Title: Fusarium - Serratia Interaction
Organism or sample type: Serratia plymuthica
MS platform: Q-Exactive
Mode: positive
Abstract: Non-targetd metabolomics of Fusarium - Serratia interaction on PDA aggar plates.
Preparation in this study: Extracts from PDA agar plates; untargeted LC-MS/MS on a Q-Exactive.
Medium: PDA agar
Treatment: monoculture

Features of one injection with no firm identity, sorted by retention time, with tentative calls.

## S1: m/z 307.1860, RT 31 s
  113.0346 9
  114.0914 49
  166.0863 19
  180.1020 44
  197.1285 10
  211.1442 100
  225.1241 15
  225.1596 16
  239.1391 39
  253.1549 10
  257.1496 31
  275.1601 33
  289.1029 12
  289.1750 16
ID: Ion C13H27N2O6+, likely [M+H]+ of C13H26N2O6; structure open. This scan alone may not settle the call.
Candidates for C13H26N2O6 [M+H]+, with the chance of each: CC(=O)NCCCCCNCC(=O)C(O)C(O)C(O)CO (in silico): 13%; something else: 87%
Peak assignments: 113.0346 C4H5N2O2+; 114.0914 C6H12NO+; 166.0863 C9H12NO2+; 180.1020 C10H14NO2+; 197.1285 C10H17N2O2+; 211.1442 C11H19N2O2+ loss of C2H8O4; 225.1241 C11H17N2O3+ loss of C2H10O3; 225.1596 C12H21N2O2+ loss of CH6O4; 239.1391 C12H19N2O3+ loss of CH8O3; 253.1549 C13H21N2O3+ loss of 3 H2O; 257.1496 C12H21N2O4+ loss of CH6O2; 275.1601 C12H23N2O5+ loss of CH4O; 289.1750 C13H25N2O5+ loss of H2O

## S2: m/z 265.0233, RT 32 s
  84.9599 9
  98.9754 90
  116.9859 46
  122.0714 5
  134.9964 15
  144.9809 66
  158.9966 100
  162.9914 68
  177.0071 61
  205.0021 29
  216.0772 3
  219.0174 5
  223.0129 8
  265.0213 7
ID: Probably not a sample metabolite as such: calcium adduct ion, CaC7H13O8+.

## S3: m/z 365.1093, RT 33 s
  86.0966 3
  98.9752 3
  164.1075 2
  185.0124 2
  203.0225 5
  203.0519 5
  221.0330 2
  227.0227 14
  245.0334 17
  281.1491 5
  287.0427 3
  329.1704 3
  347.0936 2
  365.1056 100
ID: Fragments with one fitting formula: 164.1075 C10H14NO+, 86.0966 C5H12N+. Possible markers: 86.0966 (leucine or isoleucine immonium).

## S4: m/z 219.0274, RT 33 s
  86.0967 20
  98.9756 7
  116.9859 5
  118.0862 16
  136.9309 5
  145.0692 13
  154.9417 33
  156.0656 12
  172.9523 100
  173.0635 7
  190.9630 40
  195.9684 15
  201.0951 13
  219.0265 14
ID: Fragments with one fitting formula: 156.0656 C7H10NO3+.

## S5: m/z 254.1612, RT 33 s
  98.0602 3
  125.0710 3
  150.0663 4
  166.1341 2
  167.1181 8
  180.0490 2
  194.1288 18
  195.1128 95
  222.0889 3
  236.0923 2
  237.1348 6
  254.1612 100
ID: [M+H]+ of C11H19N5O2; a weak lead is Verpacamide A, NC(N)=NCCCC1NC(=O)C2CCCN2C1=O or something close to it.
Candidates for C11H19N5O2 [M+H]+, with the chance of each: Verpacamide A, NC(N)=NCCCC1NC(=O)C2CCCN2C1=O: 60%; something else: 40%
Peak assignments: 150.0663 C7H8N3O+; 167.1181 C9H15N2O+ loss of C2H5N3O; 194.1288 C10H16N3O+ loss of CH4N2O; 195.1128 C10H15N2O2+ loss of CH5N3; 237.1348 C11H17N4O2+ loss of NH3; 254.1612 precursor

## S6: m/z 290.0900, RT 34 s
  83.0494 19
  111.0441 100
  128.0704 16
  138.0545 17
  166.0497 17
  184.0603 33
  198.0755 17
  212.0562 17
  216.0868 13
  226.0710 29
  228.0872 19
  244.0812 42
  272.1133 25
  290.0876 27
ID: Ion formula probably C11H16NO8+.
Peak assignments: 83.0494 C5H7O+; 111.0441 C6H7O2+; 128.0704 C6H10NO2+; 138.0545 C7H8NO2+; 166.0497 C8H8NO3+; 184.0603 C8H10NO4+; 198.0755 C9H12NO4+ loss of C2H4O4; 212.0562 C9H10NO5+ loss of C2H6O3; 216.0868 C9H14NO5+ loss of C2H2O3; 226.0710 C10H12NO5+ loss of CH2O2 + H2O; 228.0872 C10H14NO5+ loss of CH2O3; 244.0812 C10H14NO6+ loss of CH2O2; 290.0876 precursor

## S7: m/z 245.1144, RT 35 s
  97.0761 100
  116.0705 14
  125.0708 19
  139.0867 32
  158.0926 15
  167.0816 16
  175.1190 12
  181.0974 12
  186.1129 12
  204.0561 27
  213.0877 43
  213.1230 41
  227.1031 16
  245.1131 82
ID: Ion formula probably C10H17N2O5+. This scan alone may not settle the call.
Peak assignments: 97.0761 C5H9N2+; 116.0705 C5H10NO2+; 125.0708 C6H9N2O+; 139.0867 C7H11N2O+; 167.0816 C8H11N2O2+ loss of C2H6O3; 181.0974 C9H13N2O2+ loss of CH2O2 + H2O; 186.1129 C9H16NO3+ loss of CHNO2; 213.0877 C9H13N2O4+ loss of CH4O; 227.1031 C10H15N2O4+ loss of H2O; 245.1131 precursor

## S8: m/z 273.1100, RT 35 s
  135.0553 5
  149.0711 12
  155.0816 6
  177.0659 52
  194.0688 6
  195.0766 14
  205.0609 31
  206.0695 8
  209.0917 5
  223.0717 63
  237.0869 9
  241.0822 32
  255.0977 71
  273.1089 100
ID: Ion formula probably C11H17N2O6+.
Peak assignments: 135.0553 C7H7N2O+; 149.0711 C8H9N2O+; 155.0816 C7H11N2O2+; 177.0659 C9H9N2O2+ loss of C2H8O4; 195.0766 C9H11N2O3+ loss of C2H6O3; 205.0609 C10H9N2O3+ loss of CH8O3; 206.0695 C10H10N2O3+•; 209.0917 C10H13N2O3+ loss of CH2O2 + H2O; 223.0717 C10H11N2O4+ loss of CH6O2; 237.0869 C11H13N2O4+ loss of 2 H2O; 241.0822 C10H13N2O5+ loss of CH4O; 255.0977 C11H15N2O5+ loss of H2O; 273.1089 precursor

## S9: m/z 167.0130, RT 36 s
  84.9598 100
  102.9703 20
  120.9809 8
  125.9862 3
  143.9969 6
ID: Likely inorganic or metal-containing ion.

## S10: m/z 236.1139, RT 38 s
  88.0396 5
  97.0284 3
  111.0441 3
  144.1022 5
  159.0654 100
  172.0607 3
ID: [M+NH4]+ of C9H14O6; best candidate, uncertain: triacetin, CC(=O)OCC(COC(C)=O)OC(C)=O.
Candidates for C9H14O6 [M+NH4]+, with the chance of each: triacetin, CC(=O)OCC(COC(C)=O)OC(C)=O: 53%; [2-acetyloxy-2-(2-oxopropoxy)ethyl] acetate, CC(=O)COC(COC(C)=O)OC(C)=O: 4%; 1,1-diacetyloxypropan-2-yl acetate, CC(=O)OC(C)C(OC(C)=O)OC(C)=O: 4%; something else: 39%
Peak assignments: 159.0654 C7H11O4+ loss of C2H7NO2

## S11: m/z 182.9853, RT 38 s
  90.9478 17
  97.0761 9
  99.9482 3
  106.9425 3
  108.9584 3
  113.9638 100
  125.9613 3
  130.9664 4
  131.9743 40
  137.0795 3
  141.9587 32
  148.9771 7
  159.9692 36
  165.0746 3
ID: Likely inorganic or metal-containing ion.

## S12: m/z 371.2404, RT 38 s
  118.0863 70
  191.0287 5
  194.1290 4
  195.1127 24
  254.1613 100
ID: Fragments with one fitting formula: 118.0863 C5H12NO2+.

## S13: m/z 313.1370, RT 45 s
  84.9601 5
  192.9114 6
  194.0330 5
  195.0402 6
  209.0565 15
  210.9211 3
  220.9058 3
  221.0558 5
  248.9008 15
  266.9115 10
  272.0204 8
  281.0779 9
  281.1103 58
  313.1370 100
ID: Ranked ion formulas (unconfirmed): C18H21N2OS+ (score 0.13, explains 16%). Losses from the precursor: CH4O to 281.1103.

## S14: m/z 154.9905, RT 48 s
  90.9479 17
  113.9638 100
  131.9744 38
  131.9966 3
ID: Likely inorganic or metal-containing ion.

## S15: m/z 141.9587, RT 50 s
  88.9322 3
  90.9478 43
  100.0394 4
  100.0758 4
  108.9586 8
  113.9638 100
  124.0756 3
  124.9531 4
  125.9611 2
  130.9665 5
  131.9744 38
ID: Likely inorganic or metal-containing ion.

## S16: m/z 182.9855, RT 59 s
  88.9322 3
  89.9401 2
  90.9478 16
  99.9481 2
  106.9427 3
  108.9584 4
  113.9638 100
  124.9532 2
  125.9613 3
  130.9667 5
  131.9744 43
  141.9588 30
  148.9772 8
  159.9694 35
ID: Likely inorganic or metal-containing ion.

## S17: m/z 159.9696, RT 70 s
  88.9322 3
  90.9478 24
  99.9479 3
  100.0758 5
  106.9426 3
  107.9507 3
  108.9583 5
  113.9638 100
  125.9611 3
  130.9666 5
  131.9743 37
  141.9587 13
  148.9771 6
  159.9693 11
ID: Likely inorganic or metal-containing ion.

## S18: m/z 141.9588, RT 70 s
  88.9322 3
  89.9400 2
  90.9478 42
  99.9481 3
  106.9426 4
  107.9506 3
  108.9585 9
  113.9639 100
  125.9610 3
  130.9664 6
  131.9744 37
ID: Likely inorganic or metal-containing ion.

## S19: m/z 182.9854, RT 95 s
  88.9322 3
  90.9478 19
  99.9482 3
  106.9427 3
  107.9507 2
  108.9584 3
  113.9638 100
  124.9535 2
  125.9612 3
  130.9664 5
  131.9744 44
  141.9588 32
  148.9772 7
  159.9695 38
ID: Likely inorganic or metal-containing ion.

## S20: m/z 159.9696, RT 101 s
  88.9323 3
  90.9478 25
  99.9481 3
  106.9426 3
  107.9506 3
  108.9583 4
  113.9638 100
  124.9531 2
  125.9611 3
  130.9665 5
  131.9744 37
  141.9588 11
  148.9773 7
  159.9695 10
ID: Likely inorganic or metal-containing ion.

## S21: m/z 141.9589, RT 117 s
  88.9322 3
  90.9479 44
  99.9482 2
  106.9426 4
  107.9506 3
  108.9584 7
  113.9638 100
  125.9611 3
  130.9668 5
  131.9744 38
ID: Likely inorganic or metal-containing ion.

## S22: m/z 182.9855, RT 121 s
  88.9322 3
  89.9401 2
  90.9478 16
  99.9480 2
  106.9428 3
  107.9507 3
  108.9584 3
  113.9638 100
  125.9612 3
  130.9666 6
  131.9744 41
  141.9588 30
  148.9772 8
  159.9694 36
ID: Likely inorganic or metal-containing ion.

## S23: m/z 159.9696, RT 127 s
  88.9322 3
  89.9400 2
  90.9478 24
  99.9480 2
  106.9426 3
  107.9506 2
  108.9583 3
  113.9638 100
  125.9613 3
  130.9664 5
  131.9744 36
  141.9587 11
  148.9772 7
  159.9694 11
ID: Likely inorganic or metal-containing ion.

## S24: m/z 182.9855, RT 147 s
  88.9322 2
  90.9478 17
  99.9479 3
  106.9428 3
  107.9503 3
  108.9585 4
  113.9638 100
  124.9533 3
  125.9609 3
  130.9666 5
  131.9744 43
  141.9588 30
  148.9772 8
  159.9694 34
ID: Likely inorganic or metal-containing ion.

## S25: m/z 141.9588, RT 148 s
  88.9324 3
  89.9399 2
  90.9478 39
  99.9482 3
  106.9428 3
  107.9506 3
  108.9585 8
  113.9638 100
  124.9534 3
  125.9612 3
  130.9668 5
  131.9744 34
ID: Likely inorganic or metal-containing ion.

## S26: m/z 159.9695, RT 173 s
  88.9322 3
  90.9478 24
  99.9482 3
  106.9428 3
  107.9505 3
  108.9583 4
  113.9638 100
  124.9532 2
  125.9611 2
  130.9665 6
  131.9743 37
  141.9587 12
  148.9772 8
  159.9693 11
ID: Likely inorganic or metal-containing ion.

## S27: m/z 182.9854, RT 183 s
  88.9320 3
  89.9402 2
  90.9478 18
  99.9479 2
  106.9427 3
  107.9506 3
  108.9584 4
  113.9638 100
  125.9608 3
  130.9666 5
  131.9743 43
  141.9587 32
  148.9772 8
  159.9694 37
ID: Likely inorganic or metal-containing ion.

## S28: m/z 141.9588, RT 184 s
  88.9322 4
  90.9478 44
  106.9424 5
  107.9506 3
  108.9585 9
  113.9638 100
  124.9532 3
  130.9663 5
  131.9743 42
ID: Likely inorganic or metal-containing ion.

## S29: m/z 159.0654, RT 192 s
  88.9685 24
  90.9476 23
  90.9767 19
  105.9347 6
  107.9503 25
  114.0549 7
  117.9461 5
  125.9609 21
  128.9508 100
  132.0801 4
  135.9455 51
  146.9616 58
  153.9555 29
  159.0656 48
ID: Likely inorganic or metal-containing ion.
